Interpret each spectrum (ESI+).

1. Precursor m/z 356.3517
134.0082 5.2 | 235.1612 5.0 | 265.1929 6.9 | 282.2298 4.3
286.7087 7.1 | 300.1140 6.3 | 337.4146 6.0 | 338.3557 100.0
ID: Ion formula C22H46NO2+; adduct and structure open. tR 30.9 min.

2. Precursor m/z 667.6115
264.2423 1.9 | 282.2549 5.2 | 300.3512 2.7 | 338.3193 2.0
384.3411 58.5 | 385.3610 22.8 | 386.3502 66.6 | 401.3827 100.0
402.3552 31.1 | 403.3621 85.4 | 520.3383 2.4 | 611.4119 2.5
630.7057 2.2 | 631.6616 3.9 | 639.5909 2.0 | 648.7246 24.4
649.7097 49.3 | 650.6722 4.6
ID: Best ion formula, uncertain: C44H79N2O2+. A better scan would help confirm this. Much of the strong signal is not assigned to this ion. tR 33.7 min.

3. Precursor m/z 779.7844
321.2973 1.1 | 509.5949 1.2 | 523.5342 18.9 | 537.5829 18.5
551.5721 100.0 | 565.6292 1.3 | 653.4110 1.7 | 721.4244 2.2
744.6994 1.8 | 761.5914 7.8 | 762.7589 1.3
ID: Best ion formula, uncertain: C51H103O4+. A better scan would help confirm this. (p = 0.69). tR 30.8 min.
Peaks:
  551.5721 C37H75O2+

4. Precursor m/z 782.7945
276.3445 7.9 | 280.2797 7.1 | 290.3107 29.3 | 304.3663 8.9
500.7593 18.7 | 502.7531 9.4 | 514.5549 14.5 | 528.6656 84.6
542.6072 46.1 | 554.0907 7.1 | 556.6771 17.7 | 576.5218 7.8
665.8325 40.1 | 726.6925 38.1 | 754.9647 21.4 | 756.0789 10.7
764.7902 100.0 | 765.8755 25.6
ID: Best ion formula, uncertain: C50H104NO4+. This ion alone may not settle the call. tR 30.1 min.

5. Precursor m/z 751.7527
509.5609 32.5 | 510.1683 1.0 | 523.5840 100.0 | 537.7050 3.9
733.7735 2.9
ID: Best ion formula, uncertain: C49H99O4+. A better scan would help confirm this. tR 29.8 min.

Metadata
Source given for the study: soil microbial community
Acquired on: LTQ Orbitrap Velos Pro
Preparation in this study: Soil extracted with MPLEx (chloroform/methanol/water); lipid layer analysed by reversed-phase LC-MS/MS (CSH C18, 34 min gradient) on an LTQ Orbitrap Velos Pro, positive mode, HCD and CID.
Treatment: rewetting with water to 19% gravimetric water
Time: 20 min after wet-up
Material: arid grassland soil
Method: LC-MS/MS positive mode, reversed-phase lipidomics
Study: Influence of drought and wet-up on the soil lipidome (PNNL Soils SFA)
Keywords: soil lipidomics, drought, wet-up
Accession: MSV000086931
